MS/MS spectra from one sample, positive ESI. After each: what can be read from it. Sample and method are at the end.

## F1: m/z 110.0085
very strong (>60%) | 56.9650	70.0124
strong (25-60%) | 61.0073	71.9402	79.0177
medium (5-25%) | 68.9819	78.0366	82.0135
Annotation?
Unassigned. RT = 59 s

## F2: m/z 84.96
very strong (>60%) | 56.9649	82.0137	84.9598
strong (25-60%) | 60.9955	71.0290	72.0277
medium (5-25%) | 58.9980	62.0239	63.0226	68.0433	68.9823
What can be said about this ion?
No annotation. RT = 59 s

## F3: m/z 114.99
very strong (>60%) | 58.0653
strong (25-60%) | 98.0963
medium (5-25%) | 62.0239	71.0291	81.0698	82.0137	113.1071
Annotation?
No confident match or formula. RT = 59 s

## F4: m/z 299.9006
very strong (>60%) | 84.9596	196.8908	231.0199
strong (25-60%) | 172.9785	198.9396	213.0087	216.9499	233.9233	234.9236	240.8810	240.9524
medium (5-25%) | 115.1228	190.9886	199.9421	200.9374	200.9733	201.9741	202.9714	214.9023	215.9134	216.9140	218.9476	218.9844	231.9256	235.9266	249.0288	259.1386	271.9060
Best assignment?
Likely inorganic or metal-containing ion. RT = 60 s

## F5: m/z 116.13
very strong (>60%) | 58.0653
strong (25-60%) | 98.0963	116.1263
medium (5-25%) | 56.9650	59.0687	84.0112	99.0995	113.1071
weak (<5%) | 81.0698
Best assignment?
By mass alone: 58.0653 C3H8N+. RT = 60 s

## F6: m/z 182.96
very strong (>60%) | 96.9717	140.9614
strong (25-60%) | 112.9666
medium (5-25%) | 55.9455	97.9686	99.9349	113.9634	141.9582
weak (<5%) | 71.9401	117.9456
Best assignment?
Likely inorganic or metal-containing ion. RT = 61 s

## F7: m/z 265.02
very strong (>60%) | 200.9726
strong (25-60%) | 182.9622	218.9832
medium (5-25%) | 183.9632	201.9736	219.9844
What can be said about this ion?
Likely inorganic or metal-containing ion. RT = 61 s

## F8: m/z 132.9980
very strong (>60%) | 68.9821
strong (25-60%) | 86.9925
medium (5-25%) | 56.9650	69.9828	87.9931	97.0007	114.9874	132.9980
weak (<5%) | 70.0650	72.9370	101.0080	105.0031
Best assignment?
Probably not a sample metabolite as such: magnesium adduct ion, MgC2H5O5+. RT = 62 s

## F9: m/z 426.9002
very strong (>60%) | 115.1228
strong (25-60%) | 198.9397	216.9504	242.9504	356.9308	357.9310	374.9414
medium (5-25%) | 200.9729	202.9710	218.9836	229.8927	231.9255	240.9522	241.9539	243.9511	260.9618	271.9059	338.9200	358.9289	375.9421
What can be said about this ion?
Likely inorganic or metal-containing ion. RT = 62 s

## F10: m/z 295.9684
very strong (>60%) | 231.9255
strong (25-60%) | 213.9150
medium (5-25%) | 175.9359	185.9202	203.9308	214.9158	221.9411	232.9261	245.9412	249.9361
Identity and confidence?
Likely inorganic or metal-containing ion. RT = 62 s

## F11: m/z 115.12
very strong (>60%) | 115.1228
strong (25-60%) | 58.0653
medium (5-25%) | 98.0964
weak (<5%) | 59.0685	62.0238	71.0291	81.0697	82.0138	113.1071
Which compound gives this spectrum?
The ion at 58.0653 would be the monomer if this is a proton-bound dimer. RT = 62 s

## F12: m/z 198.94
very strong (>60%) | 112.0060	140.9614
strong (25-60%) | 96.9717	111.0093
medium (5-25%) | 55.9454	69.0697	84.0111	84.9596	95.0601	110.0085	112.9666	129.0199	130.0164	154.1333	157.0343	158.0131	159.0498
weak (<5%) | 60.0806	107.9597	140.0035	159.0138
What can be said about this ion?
Unassigned. RT = 63 s

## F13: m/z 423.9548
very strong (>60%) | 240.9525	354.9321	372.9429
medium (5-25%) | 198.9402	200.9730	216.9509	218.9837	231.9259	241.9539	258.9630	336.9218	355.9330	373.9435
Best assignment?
Likely inorganic or metal-containing ion. RT = 64 s

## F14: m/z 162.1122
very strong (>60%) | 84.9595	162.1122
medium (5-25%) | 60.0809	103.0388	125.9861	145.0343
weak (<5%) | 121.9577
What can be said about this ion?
By mass alone: 103.0388 C4H7O3+, 60.0809 C3H10N+. RT = 65 s

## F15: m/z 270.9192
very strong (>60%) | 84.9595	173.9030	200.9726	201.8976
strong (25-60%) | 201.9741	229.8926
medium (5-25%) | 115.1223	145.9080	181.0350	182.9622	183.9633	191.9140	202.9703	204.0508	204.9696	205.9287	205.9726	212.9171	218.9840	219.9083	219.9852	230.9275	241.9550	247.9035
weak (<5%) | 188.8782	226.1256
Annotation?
Likely inorganic or metal-containing ion. RT = 65 s

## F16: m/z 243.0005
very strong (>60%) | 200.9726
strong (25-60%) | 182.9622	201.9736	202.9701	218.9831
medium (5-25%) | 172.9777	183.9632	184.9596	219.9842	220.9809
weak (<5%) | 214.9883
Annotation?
Likely inorganic or metal-containing ion. RT = 66 s

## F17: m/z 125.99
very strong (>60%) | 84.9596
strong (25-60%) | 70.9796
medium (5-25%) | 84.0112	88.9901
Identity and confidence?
Likely inorganic or metal-containing ion. RT = 67 s

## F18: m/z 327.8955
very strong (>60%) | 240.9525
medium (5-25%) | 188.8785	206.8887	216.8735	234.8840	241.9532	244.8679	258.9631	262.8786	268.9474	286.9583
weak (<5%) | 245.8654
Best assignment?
Likely inorganic or metal-containing ion. RT = 67 s

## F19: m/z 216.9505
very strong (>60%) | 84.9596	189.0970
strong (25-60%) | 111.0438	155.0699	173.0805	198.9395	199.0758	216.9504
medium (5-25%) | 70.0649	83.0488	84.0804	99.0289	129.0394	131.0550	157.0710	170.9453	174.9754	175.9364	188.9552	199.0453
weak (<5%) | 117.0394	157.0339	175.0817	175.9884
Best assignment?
No confident match or formula. RT = 67 s

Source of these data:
The study covers: Bacteria, Fungi
Mass spectrometer: Q Exactive Plus
Method: reverse phase LC-MS/MS, Q Exactive Plus
Extract: ethanol swab extract
Material: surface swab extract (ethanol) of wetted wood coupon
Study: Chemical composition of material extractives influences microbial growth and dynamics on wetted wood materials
Tags: metabolomics, built environment, wood
MassIVE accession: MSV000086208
